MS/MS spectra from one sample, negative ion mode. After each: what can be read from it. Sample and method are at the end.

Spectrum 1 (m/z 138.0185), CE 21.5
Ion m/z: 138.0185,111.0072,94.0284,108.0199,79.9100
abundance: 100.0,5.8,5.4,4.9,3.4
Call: Reads as inorganic or metal-containing ion. A better scan would help confirm this. It comes off at 10.3 min.

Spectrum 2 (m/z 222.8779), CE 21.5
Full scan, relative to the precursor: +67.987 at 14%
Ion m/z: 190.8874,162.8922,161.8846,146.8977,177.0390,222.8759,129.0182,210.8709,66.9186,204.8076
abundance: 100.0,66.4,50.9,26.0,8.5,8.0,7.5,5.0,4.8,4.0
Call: Reads as inorganic or metal-containing ion. It comes off at 10.3 min.

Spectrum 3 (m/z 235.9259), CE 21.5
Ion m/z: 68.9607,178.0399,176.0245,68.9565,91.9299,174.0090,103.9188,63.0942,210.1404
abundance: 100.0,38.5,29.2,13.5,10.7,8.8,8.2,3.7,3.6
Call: Reads as inorganic or metal-containing ion. The spectrum may be mixed. It comes off at 10.3 min.

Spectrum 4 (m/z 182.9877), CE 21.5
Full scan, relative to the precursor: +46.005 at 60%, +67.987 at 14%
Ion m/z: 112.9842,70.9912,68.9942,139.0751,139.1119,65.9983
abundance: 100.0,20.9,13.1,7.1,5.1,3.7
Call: Reads as inorganic or metal-containing ion. A better scan would help confirm this. It comes off at 10.3 min.

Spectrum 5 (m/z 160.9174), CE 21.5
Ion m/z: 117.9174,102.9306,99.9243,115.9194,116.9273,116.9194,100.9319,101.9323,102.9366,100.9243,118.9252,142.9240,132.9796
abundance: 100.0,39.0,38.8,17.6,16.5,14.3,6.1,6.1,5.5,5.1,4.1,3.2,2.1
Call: Reads as inorganic or metal-containing ion. The spectrum may be mixed. It comes off at 10.3 min.

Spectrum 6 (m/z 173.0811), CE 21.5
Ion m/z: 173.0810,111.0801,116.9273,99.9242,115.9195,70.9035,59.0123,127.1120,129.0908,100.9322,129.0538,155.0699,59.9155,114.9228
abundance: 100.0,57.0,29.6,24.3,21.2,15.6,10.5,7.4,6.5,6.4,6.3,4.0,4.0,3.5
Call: Reads as inorganic or metal-containing ion. A better scan would help confirm this. It comes off at 10.3 min.

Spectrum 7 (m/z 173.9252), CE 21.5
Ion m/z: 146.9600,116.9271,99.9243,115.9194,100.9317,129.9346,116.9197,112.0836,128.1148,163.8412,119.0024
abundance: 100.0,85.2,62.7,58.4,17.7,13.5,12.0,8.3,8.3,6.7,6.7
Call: Reads as inorganic or metal-containing ion. It comes off at 10.3 min.

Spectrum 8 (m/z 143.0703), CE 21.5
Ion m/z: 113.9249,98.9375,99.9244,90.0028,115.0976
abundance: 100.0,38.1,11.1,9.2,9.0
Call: Reads as inorganic or metal-containing ion. The spectrum may be mixed. It comes off at 10.3 min.

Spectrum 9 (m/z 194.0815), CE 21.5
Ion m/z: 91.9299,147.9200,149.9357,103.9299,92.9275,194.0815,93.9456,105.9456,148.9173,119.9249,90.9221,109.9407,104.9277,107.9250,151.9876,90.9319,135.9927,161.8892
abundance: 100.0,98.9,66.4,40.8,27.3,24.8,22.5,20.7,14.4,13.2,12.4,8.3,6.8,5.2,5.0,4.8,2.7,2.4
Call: Reads as inorganic or metal-containing ion. The spectrum may be mixed. It comes off at 10.3 min.

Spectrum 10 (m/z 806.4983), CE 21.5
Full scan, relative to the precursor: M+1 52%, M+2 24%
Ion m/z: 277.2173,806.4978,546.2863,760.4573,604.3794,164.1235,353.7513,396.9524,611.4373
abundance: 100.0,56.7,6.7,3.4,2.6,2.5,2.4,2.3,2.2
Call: Likely the lipid PS 38:6 (C44H74NO10P, [M-H]-). It comes off at 10.3 min.
Assigned peaks: 806.4978: precursor; 277.2173: C18H29O2-

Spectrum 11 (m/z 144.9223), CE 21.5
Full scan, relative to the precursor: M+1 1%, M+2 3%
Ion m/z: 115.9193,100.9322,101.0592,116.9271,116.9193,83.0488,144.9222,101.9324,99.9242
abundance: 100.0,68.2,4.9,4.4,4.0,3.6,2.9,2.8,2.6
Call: Reads as inorganic or metal-containing ion. It comes off at 10.3 min.

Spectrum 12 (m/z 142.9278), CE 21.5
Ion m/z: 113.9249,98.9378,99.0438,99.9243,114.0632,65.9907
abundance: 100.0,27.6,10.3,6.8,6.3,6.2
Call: Reads as inorganic or metal-containing ion. It comes off at 10.3 min.

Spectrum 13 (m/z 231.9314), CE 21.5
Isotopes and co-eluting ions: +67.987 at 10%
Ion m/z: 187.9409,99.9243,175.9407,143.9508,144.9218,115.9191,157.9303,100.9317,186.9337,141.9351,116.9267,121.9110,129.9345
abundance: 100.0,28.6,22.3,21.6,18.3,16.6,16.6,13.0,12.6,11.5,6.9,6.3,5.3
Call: Reads as inorganic or metal-containing ion. It comes off at 10.3 min.

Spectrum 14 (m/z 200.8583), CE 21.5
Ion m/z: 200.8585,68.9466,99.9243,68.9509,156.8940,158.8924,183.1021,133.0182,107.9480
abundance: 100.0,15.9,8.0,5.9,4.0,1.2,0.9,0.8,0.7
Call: Reads as inorganic or metal-containing ion. It comes off at 10.3 min.

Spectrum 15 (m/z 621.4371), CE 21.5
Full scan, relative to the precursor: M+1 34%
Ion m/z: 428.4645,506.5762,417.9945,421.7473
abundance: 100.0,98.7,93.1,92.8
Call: Tentative composition C36H61O8-. Some main peaks are unassigned, so the spectrum may be mixed. It comes off at 10.3 min.

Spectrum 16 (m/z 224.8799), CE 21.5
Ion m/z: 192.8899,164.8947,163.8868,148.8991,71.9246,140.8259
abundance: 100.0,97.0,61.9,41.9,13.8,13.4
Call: Reads as inorganic or metal-containing ion. It comes off at 10.3 min.

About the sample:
Source: Solanum lycopersicum
Instrument: Thermo Q Exactive Plus Orbitrap
Study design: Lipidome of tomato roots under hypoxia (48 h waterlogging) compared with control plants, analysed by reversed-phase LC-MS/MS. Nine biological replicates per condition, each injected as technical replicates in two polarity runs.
Material: roots
Extract: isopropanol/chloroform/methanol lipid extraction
Treatment: hypoxia (48 h waterlogging)
Strain: Moneymaker
Method: C30 reversed phase, negative mode
Project: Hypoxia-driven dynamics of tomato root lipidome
